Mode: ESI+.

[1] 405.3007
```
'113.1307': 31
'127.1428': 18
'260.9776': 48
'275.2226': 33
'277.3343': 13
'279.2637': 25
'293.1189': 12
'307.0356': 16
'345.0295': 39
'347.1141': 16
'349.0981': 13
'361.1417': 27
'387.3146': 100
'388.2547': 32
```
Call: Tentative composition C25H41O4+. This scan alone may not settle the call. Some main peaks are unassigned, so the spectrum may be mixed. Eluted at 31.2 min.

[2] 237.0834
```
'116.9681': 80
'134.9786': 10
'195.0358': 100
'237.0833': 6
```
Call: Likely calcium adduct ion: CaC8H21O3S+. Eluted at 31.3 min.

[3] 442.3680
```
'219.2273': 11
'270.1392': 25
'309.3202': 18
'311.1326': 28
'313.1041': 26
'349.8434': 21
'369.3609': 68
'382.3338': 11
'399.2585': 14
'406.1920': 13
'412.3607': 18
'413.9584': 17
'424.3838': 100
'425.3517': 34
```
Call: Tentative composition C29H48NO2+. This scan alone may not settle the call. Some main peaks are unassigned, so the spectrum may be mixed. Eluted at 31.4 min.

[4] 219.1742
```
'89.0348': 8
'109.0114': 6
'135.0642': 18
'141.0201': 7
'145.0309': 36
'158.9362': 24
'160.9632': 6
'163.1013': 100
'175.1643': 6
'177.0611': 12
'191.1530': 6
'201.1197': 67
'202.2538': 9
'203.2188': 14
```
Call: Tentative composition C15H23O+. This scan alone may not settle the call. Some main peaks are unassigned, so the spectrum may be mixed. Eluted at 31.4 min.

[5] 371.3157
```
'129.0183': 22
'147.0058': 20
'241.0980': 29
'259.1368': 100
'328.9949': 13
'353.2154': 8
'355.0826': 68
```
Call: Ion formula C22H43O4+; adduct and structure open. This scan alone may not settle the call. Some main peaks are unassigned, so the spectrum may be mixed. Eluted at 31.4 min.

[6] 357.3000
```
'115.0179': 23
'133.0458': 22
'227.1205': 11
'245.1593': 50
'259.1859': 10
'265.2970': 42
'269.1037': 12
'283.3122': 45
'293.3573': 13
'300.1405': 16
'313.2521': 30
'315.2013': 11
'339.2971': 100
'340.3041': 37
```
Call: Ion formula C21H41O4+; adduct and structure open. This scan alone may not settle the call. Some main peaks are unassigned, so the spectrum may be mixed. Eluted at 31.4 min.

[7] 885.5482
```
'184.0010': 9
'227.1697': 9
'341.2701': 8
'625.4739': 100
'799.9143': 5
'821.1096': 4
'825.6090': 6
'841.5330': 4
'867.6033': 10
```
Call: A weak lead: PI 38:5, C47H81O13P, [M+H]+. This scan alone may not settle the call. Eluted at 31.5 min.
Peaks: m/z 341.2701 C20H37O4+; m/z 625.4739 C40H66O3P+

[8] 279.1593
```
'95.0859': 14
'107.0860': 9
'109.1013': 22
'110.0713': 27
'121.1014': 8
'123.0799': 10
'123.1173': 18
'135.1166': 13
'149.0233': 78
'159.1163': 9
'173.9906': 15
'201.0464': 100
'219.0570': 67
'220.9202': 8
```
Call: Ion formula C16H23O4+; adduct and structure open. This scan alone may not settle the call. Eluted at 31.5 min.

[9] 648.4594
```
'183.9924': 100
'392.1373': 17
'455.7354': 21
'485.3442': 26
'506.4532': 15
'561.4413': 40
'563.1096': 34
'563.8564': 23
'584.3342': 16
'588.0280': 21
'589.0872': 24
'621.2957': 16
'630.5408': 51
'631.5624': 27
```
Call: Tentative composition C34H67NO8P+. Eluted at 31.6 min.

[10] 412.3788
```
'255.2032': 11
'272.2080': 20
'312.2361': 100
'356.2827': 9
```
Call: Ion formula C25H50NO3+; adduct and structure open. This scan alone may not settle the call. Some main peaks are unassigned, so the spectrum may be mixed. Eluted at 31.8 min.

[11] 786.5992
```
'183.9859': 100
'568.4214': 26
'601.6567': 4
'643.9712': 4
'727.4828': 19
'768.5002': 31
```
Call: Tentative composition C44H85NO8P+. This scan alone may not settle the call. Eluted at 31.8 min.

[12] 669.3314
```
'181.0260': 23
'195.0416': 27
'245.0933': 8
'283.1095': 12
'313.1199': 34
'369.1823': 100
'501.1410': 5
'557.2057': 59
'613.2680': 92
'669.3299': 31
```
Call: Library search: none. Candidate ion formulas, none certain: C41H46N2NaO5+ (100% of fragment height). Losses from the precursor: C4H8 to 613.2680. Eluted at 31.8 min.

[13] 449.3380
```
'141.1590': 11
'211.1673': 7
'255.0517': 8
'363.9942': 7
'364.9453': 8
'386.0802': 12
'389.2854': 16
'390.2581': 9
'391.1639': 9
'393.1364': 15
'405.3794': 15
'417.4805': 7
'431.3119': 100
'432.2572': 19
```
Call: Tentative composition C26H45N2O4+. This scan alone may not settle the call. Eluted at 31.9 min.

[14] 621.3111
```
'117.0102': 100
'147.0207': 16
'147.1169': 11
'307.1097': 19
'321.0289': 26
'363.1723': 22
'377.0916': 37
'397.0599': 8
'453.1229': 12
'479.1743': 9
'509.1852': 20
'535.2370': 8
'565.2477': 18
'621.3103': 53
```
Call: Tentative composition C33H51O7P2+. The call may need more than this one scan. Eluted at 32.0 min.
Peaks: m/z 147.0207 C5H8O3P+; m/z 147.1169 C11H15+; m/z 307.1097 C16H20O4P+; m/z 321.0289 C11H15O7P2+; m/z 363.1723 C20H28O4P+; m/z 377.0916 C15H23O7P2+; m/z 397.0599 C17H19O7P2+; m/z 453.1229 C21H27O7P2+; m/z 479.1743 C24H33O6P2+; m/z 509.1852 C25H35O7P2+; m/z 535.2370 C28H41O6P2+ (C5H10O lost); m/z 565.2477 C29H43O7P2+ (C4H8 lost); m/z 621.3103 C33H51O7P2+ precursor

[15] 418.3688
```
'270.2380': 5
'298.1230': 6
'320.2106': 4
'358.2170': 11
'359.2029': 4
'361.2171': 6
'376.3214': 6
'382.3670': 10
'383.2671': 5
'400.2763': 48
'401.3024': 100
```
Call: Tentative composition C27H48NO2+. Some main peaks are unassigned, so the spectrum may be mixed. Eluted at 32.2 min.

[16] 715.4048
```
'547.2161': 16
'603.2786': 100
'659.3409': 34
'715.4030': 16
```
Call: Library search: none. Candidate ion formulas, none certain: C40H59O11+ (81% of fragment height). Losses from the precursor: C4H8 to 659.3409. Eluted at 32.2 min.

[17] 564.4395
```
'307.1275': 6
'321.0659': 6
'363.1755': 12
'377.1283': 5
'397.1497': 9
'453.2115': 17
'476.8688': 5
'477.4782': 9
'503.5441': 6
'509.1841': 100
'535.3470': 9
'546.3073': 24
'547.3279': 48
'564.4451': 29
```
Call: Ion formula C30H63NO6P+; adduct and structure open. This scan alone may not settle the call. Some main peaks are unassigned, so the spectrum may be mixed. Eluted at 32.2 min.

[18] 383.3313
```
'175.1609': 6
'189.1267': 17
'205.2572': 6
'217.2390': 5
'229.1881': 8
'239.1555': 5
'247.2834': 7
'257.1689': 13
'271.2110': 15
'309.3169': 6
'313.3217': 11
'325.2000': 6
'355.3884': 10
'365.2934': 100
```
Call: Ion formula C27H43O+; adduct and structure open. This scan alone may not settle the call. Some main peaks are unassigned, so the spectrum may be mixed. Eluted at 32.3 min.

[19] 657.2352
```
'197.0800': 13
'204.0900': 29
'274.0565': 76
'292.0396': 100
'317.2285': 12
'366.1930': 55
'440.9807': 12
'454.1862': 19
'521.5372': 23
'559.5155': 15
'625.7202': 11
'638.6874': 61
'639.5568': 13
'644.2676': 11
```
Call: Tentative composition C25H41N2O18+. Eluted at 32.3 min.
Peaks: m/z 197.0800 C10H13O4+; m/z 204.0900 C11H12N2O2+•; m/z 274.0565 C10H12NO8+; m/z 366.1930 C22H26N2O3+•

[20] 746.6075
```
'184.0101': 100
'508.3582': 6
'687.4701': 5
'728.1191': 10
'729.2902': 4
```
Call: Tentative composition C42H85NO7P+. This scan alone may not settle the call. Some main peaks are unassigned, so the spectrum may be mixed. Eluted at 32.4 min.

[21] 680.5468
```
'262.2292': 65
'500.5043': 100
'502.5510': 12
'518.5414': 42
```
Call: A weak lead: HexCer 34:2;O2, C40H75NO8, [M+H-H2O]+. Eluted at 32.4 min.
Peaks: m/z 262.2292 C18H30O+•; m/z 500.5043 C31H66NO3+

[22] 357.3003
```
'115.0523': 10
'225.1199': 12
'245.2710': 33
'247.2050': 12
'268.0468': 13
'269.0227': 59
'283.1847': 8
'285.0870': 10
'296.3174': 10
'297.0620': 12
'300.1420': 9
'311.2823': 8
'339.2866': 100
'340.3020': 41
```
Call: Tentative composition C21H41O4+. Eluted at 32.4 min.

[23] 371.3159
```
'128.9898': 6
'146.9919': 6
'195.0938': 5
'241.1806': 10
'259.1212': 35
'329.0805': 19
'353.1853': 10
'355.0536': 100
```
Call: Ion formula C22H43O4+; adduct and structure open. This scan alone may not settle the call. Some main peaks are unassigned, so the spectrum may be mixed. Eluted at 32.5 min.

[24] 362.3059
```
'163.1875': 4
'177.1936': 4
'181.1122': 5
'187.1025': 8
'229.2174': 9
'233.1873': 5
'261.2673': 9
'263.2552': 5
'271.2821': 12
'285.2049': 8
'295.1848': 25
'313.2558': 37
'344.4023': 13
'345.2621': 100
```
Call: Tentative composition C23H40NO2+. Some main peaks are unassigned, so the spectrum may be mixed. Eluted at 32.5 min.

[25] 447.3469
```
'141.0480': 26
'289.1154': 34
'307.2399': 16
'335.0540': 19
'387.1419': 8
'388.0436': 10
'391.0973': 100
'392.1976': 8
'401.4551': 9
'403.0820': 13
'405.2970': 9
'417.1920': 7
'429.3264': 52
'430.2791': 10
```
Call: Tentative composition C28H47O4+. This scan alone may not settle the call. Some main peaks are unassigned, so the spectrum may be mixed. Eluted at 32.6 min.

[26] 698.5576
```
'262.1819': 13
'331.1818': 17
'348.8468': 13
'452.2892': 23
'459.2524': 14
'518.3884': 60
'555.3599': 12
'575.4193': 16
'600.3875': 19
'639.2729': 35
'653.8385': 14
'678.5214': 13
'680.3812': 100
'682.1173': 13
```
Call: Tentative composition C40H76NO8+. This scan alone may not settle the call. Eluted at 32.6 min.

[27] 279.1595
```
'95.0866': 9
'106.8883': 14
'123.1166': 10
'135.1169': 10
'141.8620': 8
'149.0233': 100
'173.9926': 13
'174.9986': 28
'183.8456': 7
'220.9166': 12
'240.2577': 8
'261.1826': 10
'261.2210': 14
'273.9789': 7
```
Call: Ion C16H23O4+, likely [M+H]+ of C16H22O4; structure open. Eluted at 32.6 min.
Chance of each structure for C16H22O4 [M+H]+: Dibutyl phthalate, CCCCOC(=O)c1ccccc1C(=O)OCCCC 0.16; Diisobutyl phthalate, CC(C)COC(=O)c1ccccc1C(=O)OCC(C)C 0.05; Octyl hydrogen phthalate, CCCCCCCCOC(=O)c1ccccc1C(=O)O 0.03; none of these 0.76
Peaks: m/z 123.1166 C9H15+; m/z 135.1169 C10H15+; m/z 149.0233 C8H5O3+

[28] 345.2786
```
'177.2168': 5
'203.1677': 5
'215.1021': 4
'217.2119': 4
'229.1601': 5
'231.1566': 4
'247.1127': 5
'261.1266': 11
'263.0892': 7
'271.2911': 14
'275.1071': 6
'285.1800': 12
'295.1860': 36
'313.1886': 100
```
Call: Ion formula C23H37O2+; adduct and structure open. This scan alone may not settle the call. Some main peaks are unassigned, so the spectrum may be mixed. Eluted at 32.7 min.

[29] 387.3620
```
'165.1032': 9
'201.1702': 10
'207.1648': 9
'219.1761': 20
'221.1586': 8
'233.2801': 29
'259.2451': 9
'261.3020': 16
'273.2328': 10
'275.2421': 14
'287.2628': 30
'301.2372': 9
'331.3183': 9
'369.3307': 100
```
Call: Ion formula C27H47O+; adduct and structure open. This scan alone may not settle the call. Some main peaks are unassigned, so the spectrum may be mixed. Eluted at 32.7 min.

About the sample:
Species: Homo sapiens
Mass spectrometer: LTQ Orbitrap Velos
This injection: method: lipidomics LC-MS/MS, positive mode, C18 column, LTQ Orbitrap Velos; material: cultured lung cells, lipid extract; strain: Calu-3; extract: MPLEx chloroform/methanol, organic phase (lipids); treatment: mock infection; time: 36 h
Data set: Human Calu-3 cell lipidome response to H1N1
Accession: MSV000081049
